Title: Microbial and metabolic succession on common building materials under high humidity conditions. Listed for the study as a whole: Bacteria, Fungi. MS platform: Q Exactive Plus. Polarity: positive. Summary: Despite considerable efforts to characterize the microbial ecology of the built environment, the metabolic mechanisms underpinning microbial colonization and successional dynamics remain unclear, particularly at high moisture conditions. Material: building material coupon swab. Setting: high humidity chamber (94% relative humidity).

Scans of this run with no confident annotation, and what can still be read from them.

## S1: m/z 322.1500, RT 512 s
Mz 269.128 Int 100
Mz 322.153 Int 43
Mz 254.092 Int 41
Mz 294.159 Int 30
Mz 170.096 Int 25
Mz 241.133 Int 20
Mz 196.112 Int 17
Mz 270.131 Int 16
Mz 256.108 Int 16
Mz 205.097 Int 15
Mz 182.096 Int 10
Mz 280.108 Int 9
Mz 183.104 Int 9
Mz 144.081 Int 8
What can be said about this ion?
Formula: undetermined. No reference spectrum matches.

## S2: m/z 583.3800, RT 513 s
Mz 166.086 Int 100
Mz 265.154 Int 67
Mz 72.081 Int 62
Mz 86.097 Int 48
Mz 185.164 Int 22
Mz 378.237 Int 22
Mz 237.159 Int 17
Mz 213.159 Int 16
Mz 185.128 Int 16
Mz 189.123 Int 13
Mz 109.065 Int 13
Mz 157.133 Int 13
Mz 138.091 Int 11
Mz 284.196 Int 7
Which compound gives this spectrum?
Low-mass fragments fit 138.091 C8H12NO+, 109.065 C7H9O+, 86.097 C5H12N+, 72.081 C4H10N+. Commonly read as 86.097 (leucine or isoleucine immonium), though other structures fit. Formula: undetermined. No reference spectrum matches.

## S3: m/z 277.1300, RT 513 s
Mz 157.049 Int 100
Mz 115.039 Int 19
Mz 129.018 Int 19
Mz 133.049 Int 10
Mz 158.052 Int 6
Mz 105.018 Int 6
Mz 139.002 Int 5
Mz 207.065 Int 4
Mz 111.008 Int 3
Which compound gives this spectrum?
Low-mass fragments fit 115.039 C5H7O3+, 105.018 C3H5O4+. Formula: undetermined. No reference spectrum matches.

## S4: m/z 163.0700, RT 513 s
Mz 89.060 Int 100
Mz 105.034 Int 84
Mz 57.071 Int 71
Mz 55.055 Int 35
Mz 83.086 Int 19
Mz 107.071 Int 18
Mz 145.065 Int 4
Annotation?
Low-mass fragments fit 107.071 C4H11O3+, 89.060 C4H9O2+. Commonly read as 89.060 (polyethylene glycol unit), though other structures fit. Formula: undetermined. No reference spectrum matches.

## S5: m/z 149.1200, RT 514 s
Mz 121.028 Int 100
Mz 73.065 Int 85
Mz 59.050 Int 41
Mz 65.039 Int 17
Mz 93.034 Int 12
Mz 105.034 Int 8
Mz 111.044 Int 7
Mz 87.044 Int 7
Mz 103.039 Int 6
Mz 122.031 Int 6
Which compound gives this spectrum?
Formula: undetermined. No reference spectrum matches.

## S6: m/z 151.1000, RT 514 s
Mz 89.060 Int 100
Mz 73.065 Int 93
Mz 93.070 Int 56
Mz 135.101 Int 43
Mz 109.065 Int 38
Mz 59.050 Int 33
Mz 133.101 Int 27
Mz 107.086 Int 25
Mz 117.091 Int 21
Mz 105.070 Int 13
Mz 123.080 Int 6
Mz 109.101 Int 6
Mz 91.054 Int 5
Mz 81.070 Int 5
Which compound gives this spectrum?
Low-mass fragments fit 123.080 C8H11O+, 109.101 C8H13+, 109.065 C7H9O+, 107.086 C8H11+, 105.070 C8H9+, 93.070 C7H9+, 91.054 C7H7+. Formula: undetermined. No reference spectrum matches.

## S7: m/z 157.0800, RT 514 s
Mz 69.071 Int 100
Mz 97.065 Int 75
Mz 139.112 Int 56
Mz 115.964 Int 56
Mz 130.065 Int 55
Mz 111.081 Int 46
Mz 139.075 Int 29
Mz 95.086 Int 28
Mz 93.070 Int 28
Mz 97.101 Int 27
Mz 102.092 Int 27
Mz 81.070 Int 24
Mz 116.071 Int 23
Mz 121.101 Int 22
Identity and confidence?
Low-mass fragments fit 97.101 C7H13+, 95.086 C7H11+, 93.070 C7H9+, 81.070 C6H9+, 69.071 C5H9+. Formula: undetermined. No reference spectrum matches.

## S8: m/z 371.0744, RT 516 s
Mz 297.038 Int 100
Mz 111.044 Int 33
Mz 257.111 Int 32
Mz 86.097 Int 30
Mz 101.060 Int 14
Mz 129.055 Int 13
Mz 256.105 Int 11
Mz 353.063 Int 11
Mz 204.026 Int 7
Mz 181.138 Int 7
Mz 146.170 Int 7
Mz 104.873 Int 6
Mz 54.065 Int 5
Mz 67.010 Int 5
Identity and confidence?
Low-mass fragments fit 129.055 C6H9O3+, 111.044 C6H7O2+, 101.060 C5H9O2+, 86.097 C5H12N+. Commonly read as 86.097 (leucine or isoleucine immonium), though other structures fit. Candidate ion formulas, none certain: C11H19N2O10S+ (score 0.15, explains 72%). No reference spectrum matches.

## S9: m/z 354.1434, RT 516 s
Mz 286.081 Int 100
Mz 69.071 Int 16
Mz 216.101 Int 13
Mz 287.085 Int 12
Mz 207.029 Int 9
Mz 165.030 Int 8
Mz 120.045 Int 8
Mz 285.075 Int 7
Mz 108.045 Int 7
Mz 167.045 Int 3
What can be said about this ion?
Ion C19H20N3O4+, likely [M+H]+ of C19H19N3O4; structure open. Estimated probability 0.78.
Fragment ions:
- 69.071 C5H9+
- 108.045 C6H6NO+
- 120.045 C7H6NO+
- 165.030 C7H5N2O3+
- 216.101 C13H14NO2+
- 286.081 C14H12N3O4+ (loss of C5H8)

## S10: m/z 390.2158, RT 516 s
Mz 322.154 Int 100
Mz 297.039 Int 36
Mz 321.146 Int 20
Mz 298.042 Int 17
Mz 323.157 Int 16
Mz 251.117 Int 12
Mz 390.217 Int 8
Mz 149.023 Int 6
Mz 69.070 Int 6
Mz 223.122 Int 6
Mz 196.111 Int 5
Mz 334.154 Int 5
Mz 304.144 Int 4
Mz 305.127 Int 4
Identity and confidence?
Ion C24H28N3O2+, likely [M+H]+ of C24H27N3O2; structure open. Estimated probability 0.78.
Fragment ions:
- 69.070 C5H9+
- 196.111 C14H14N+
- 223.122 C15H15N2+
- 251.117 C16H15N2O+
- 304.144 C19H18N3O+ (loss of C5H10O)
- 321.146 C19H19N3O2+•
- 322.154 C19H20N3O2+ (loss of C5H8)
- 334.154 C20H20N3O2+ (loss of C4H8)
- 390.217 C24H28N3O2+ precursor

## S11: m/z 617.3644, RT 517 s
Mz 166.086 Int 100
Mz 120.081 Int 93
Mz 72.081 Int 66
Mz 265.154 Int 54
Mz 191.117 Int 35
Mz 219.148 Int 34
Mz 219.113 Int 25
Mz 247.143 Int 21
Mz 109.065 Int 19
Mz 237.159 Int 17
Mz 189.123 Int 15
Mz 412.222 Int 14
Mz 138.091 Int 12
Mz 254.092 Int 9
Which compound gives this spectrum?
Low-mass fragments fit 120.081 C8H10N+, 109.065 C7H9O+, 72.081 C4H10N+. Commonly read as 120.081 (phenylalanine immonium), though other structures fit. Formula: undetermined. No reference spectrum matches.

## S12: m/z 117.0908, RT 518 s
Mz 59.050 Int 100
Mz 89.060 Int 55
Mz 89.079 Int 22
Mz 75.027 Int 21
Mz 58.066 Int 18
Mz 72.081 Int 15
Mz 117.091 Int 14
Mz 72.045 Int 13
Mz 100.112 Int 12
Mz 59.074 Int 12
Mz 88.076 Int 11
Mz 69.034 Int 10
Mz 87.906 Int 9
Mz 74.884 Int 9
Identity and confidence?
Ion formula probably C6H13O2+. Estimated probability 0.76.
Fragment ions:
- 59.050 C3H7O+ (loss of C3H6O)
- 69.034 C4H5O+ (loss of C2H8O)
- 89.060 C4H9O2+ (loss of C2H4)
- 117.091 C6H13O2+ precursor

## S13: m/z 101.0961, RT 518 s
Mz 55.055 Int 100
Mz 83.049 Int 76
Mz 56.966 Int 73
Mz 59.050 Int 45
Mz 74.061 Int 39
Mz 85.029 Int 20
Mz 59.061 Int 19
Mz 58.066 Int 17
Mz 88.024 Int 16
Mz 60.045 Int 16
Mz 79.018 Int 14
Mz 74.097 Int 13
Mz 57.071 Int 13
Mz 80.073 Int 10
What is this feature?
Ion formula probably C6H13O+. A better scan would help confirm this.

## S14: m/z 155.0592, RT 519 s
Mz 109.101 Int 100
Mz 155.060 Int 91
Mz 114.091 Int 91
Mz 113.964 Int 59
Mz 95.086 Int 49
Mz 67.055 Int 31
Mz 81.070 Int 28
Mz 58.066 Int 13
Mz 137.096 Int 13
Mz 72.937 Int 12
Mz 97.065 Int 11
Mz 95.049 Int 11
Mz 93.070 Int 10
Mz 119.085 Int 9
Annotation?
Composition C10H7N2+; not identified further. May be an in-source fragment. Much of the strong signal is not assigned to this ion.

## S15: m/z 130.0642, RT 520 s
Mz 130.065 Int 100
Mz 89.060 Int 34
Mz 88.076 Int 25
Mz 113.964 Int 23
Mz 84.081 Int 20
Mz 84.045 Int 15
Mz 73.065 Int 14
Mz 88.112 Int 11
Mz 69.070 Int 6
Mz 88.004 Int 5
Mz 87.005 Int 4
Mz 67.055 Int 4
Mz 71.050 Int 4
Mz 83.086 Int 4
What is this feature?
Ion formula probably C9H8N+. This spectrum alone may not be enough to confirm it.

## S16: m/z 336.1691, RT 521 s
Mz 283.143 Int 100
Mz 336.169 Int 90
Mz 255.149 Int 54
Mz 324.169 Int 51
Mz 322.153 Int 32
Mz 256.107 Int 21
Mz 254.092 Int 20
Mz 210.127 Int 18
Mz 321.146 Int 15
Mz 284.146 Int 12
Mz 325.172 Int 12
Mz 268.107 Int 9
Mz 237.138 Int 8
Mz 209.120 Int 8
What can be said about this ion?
Candidate ion formulas, none certain: C20H22N3O2+ (score 0.62, explains 70%). The first would be C20H21N3O2 as [M+H]+. Under C20H22N3O2+: fragment formulas: 283.143 C17H19N2O2+, 268.107 C15H14N3O2+, 256.107 C14H14N3O2+, 255.149 C16H19N2O+, 254.092 C14H12N3O2+, 237.138 C16H17N2+, 210.127 C15H16N+. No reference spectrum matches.

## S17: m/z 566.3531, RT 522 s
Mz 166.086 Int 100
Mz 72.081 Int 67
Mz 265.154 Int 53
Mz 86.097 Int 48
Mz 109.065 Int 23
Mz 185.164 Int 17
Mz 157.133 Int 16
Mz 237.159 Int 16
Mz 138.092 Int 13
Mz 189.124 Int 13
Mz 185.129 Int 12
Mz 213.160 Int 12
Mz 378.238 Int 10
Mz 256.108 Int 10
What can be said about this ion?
Ion formula probably C28H48N5O7+. Estimated probability 0.51.
Fragment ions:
- 72.081 C4H10N+
- 86.097 C5H12N+
- 109.065 C7H9O+
- 138.092 C8H12NO+
- 157.133 C8H17N2O+
- 166.086 C9H12NO2+
- 185.129 C9H17N2O2+
- 189.124 C8H17N2O3+
- 213.160 C11H21N2O2+
- 237.159 C13H21N2O2+
- 256.108 C14H14N3O2+
- 265.154 C14H21N2O3+
- 378.238 C20H32N3O4+

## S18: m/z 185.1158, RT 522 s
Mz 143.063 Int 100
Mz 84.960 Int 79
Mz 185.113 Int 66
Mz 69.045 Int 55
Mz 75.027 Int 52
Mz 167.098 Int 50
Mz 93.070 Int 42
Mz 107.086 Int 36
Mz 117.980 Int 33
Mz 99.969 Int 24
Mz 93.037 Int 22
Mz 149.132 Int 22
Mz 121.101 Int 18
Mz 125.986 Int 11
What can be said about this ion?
Precursor loses CH2O2 + H2O to 121.101. Low-mass fragments fit 121.101 C9H13+, 107.086 C8H11+, 93.070 C7H9+. Formula: undetermined. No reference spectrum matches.

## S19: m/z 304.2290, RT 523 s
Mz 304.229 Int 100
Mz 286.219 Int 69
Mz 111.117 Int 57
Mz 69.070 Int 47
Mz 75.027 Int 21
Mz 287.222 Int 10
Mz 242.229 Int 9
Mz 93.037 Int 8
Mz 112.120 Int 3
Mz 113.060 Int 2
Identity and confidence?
Precursor loses H2O to 286.219. Low-mass fragments fit 111.117 C8H15+, 69.070 C5H9+. Candidate ion formulas, none certain: C16H34NO2S+ (score 0.49, explains 73%). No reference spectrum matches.

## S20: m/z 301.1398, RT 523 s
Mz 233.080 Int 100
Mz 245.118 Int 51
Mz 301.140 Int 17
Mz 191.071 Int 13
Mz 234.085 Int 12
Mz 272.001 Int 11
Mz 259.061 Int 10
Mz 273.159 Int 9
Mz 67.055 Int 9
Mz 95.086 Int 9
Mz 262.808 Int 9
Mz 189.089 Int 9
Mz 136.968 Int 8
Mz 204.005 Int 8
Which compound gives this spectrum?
Ion formula probably C16H22NaO4+.

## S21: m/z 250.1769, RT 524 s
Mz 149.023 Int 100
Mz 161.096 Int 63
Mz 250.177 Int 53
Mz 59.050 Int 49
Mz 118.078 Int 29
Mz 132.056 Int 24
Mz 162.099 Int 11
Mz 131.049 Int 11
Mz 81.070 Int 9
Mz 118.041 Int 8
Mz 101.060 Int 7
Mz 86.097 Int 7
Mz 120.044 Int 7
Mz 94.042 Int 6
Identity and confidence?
Composition C13H25NNaO2+; not identified further. This ion alone may not settle the call. Much of the strong signal is not assigned to this ion.

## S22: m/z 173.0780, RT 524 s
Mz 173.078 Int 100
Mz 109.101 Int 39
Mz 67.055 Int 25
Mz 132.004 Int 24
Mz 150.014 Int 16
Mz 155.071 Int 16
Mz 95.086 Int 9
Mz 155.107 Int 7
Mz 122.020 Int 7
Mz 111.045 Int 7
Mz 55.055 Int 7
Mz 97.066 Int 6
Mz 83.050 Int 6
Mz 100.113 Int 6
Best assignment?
Ion formula probably C6H14NaO4+.

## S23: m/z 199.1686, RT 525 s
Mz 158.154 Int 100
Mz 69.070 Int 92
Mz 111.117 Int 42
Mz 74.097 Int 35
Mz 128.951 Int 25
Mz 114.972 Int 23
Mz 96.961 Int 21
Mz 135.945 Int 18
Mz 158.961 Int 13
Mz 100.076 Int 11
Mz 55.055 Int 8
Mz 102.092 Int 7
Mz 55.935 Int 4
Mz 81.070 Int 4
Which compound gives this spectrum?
Ion C12H23O2+, likely [M+H]+ of C12H22O2; structure open. Much of the strong signal is not assigned to this ion.

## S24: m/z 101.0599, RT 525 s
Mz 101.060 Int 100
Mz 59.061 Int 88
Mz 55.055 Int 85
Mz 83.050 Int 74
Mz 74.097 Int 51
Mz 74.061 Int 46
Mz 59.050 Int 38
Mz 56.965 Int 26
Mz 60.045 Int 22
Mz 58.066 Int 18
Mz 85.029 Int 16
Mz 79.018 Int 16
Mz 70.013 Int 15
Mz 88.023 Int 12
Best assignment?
Composition C5H9O2+; not identified further.

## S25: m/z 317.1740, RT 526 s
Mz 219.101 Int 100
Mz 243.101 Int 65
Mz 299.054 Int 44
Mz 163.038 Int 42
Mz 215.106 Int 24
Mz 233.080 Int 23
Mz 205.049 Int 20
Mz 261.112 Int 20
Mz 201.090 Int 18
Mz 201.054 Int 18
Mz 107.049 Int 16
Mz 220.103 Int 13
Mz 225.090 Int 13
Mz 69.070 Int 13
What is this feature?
Ion C19H25O4+, likely [M+H]+ of C19H24O4; structure open. Estimated probability 0.85.
Fragment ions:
- 69.070 C5H9+
- 107.049 C7H7O+
- 163.038 C9H7O3+
- 201.054 C12H9O3+
- 201.090 C13H13O2+
- 205.049 C11H9O4+
- 215.106 C14H15O2+
- 219.101 C13H15O3+ (loss of C6H10O)
- 233.080 C13H13O4+ (loss of C6H12)
- 243.101 C15H15O3+ (loss of C4H10O)
- 261.112 C15H17O4+ (loss of C4H8)

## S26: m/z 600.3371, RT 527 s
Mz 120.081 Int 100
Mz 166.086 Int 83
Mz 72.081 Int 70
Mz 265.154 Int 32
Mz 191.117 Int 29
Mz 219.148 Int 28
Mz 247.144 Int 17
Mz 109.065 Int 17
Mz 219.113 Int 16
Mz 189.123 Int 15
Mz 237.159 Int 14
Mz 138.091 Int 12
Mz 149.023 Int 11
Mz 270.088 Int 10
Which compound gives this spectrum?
Low-mass fragments fit 120.081 C8H10N+, 109.065 C7H9O+, 72.081 C4H10N+. Commonly read as 120.081 (phenylalanine immonium), though other structures fit. Formula: undetermined. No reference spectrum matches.

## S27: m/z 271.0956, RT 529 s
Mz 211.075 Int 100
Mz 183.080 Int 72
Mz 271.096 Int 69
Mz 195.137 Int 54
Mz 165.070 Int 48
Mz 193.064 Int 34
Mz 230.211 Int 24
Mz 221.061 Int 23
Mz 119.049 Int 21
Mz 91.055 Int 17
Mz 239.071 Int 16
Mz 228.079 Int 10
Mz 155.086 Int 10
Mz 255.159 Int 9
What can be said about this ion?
Ion C16H15O4+, likely [M+H]+ of C16H14O4; structure open. Estimated probability 0.76.
Fragment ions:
- 91.055 C7H7+
- 119.049 C8H7O+
- 155.086 C12H11+
- 165.070 C13H9+
- 183.080 C13H11O+ (loss of C3H4O3)
- 193.064 C14H9O+ (loss of C2H6O3)
- 211.075 C14H11O2+ (loss of C2H4O2)
- 239.071 C15H11O3+ (loss of CH4O)
- 271.096 C16H15O4+ precursor

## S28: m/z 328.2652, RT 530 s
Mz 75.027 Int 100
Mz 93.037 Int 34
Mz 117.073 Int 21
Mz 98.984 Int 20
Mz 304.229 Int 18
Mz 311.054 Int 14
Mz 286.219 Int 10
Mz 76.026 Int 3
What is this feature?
Candidate ion formulas, none certain: C19H38NOS+ (score 0.28, explains 58%). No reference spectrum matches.

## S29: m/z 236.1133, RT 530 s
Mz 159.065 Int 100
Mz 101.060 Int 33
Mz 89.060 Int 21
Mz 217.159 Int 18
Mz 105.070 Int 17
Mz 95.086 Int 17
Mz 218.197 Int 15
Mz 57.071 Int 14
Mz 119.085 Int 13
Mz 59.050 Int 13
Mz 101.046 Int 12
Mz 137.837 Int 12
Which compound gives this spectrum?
[M+NH4]+ of C9H14O6; best candidate, uncertain: triacetin, CC(=O)OCC(COC(C)=O)OC(C)=O. Estimated probability 0.69.
Fragment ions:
- 57.071 C4H9+
- 59.050 C3H7O+
- 89.060 C4H9O2+
- 95.086 C7H11+
- 101.060 C5H9O2+
- 105.070 C8H9+
- 159.065 C7H11O4+ (loss of C2H7NO2)
Candidates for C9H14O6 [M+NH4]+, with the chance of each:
- triacetin, CC(=O)OCC(COC(C)=O)OC(C)=O: 0.69
- 1,1-diacetyloxypropan-2-yl acetate, CC(=O)OC(C)C(OC(C)=O)OC(C)=O: 0.06
- none of these: 0.25
